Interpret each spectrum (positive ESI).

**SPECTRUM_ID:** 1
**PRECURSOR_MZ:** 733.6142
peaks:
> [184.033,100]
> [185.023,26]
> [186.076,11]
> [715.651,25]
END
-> Ion formula probably C41H84N2O6P+. The selected precursor is its M+2 isotope peak. Elutes at 1235 s.

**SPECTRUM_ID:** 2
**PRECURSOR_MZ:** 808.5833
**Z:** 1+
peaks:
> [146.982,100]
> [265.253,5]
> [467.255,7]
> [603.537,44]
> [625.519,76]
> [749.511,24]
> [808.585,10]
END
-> Likely formula C44H84NO8P ([M+Na]+, ion C44H84NNaO8P+). Likely class: Glycerophospholipids. Elutes at 1244 s.
Peak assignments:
146.982 = C2H5NaO4P+
265.253 = C18H33O+
467.255 = C23H41NaO6P+
603.537 = C39H71O4+
749.511 = C41H75NaO8P+ (loss of C3H9N)
808.585 = C44H84NNaO8P+ (precursor)

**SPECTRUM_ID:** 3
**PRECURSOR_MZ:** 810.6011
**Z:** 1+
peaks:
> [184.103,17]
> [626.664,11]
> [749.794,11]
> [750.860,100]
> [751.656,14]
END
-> Ion formula probably C46H85NO8P+. This scan alone may not settle the call. Much of the strong signal is not assigned to this ion. Elutes at 1249 s.

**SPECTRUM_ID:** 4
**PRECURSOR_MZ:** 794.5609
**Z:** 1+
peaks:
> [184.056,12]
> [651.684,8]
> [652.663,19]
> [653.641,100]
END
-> Ion formula probably C45H79NO8P+. The selected precursor is its M+2 isotope peak. Elutes at 1249 s.

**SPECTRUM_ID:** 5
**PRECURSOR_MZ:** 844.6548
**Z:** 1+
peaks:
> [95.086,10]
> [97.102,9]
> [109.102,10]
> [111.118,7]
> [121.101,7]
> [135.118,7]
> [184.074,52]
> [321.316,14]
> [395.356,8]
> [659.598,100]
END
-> Small ions: 135.118 C10H15+, 121.101 C9H13+, 111.118 C8H15+, 109.102 C8H13+, 97.102 C7H13+, 95.086 C7H11+. No formula scored well. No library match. Elutes at 1256 s.

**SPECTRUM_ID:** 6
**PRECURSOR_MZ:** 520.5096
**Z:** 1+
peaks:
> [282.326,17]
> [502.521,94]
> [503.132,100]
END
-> The ion is C34H66NO2+. This scan alone may not settle the call. Much of the strong signal is not assigned to this ion. Elutes at 1256 s.

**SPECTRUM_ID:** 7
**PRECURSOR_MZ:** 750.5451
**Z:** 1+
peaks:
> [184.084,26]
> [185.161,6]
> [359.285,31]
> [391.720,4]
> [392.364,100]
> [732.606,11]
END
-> Ion formula probably C43H77NO7P+. This scan alone may not settle the call. Elutes at 1259 s.

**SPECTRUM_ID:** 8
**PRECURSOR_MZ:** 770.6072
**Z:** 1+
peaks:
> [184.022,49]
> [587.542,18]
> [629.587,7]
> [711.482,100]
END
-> Ion formula probably C44H85NO7P+. Much of the strong signal is not assigned to this ion. Elutes at 1259 s.

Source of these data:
Sample origin: Homo sapiens
MS platform: LTQ Orbitrap Velos
Preparation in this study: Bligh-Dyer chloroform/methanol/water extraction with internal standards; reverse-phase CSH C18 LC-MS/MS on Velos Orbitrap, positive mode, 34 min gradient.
Treatment: viral protein orf6 plasmid
Strain: HEK293T
Time: 48 h
Material: cells
Title: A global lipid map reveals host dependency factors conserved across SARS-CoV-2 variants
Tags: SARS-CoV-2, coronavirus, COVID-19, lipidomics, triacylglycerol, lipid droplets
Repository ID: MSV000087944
